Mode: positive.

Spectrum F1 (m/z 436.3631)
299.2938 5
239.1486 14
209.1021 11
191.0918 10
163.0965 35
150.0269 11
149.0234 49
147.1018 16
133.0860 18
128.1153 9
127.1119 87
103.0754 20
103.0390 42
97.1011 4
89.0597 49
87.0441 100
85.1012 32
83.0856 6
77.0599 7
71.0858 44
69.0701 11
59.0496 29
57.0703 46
Tentative composition C23H50NO6+. (p = 0.60). Elutes at 6.9 min.
Fragment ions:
m/z 299.2938 C19H39O2+ (loss of C4H11NO4)
m/z 239.1486 C10H23O6+ (loss of C13H27N)
m/z 209.1021 C8H17O6+
m/z 191.0918 C8H15O5+
m/z 163.0965 C7H15O4+
m/z 147.1018 C7H15O3+
m/z 127.1119 C8H15O+
m/z 103.0754 C5H11O2+
m/z 103.0390 C4H7O3+
m/z 97.1011 C7H13+
m/z 87.0441 C4H7O2+
m/z 85.1012 C6H13+
m/z 83.0856 C6H11+
m/z 77.0599 C3H9O2+
m/z 71.0858 C5H11+
m/z 69.0701 C5H9+
m/z 59.0496 C3H7O+
m/z 57.0703 C4H9+

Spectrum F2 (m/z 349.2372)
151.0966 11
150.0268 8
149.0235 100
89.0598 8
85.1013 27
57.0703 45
Tentatively 2-O-(8-methylnonyl) 1-O-propyl benzene-1,2-dicarboxylate, CCCOC(=O)c1ccccc1C(=O)OCCCCCCCC(C)C or a related isomer (C21H32O4, [M+H]+). Likely class: Benzene and substituted derivatives. (p = 0.51). Elutes at 7.0 min.
Fragment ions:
m/z 151.0966 C6H15O4+ (loss of C15H18)
m/z 149.0235 C8H5O3+
m/z 85.1013 C6H13+
m/z 57.0703 C4H9+

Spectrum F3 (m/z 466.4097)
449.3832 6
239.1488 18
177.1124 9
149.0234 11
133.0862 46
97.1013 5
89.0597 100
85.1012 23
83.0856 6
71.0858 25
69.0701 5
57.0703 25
Tentatively CCCCCCCCCCCCCCCOCCOCCOCCOCCOCCO or a related isomer (C25H52O6, [M+NH4]+). (p = 0.55). Elutes at 7.0 min.
Ranked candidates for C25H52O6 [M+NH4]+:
CCCCCCCCCCCCCCCOCCOCCOCCOCCOCCO 55%
other 45%
Fragment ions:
m/z 449.3832 C25H53O6+ (loss of NH3)
m/z 239.1488 C10H23O6+
m/z 97.1013 C7H13+
m/z 85.1012 C6H13+
m/z 83.0856 C6H11+
m/z 71.0858 C5H11+
m/z 69.0701 C5H9+
m/z 57.0703 C4H9+

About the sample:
Sample origin: Homo sapiens
MS platform: Q Exactive
Study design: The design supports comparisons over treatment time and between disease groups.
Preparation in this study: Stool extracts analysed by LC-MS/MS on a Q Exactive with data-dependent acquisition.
Sample metadata: clinical group: inflammatory bowel disease; time: week 6; material: feces
Dataset: Untargeted Metabolomics Samples UCSD
Accession: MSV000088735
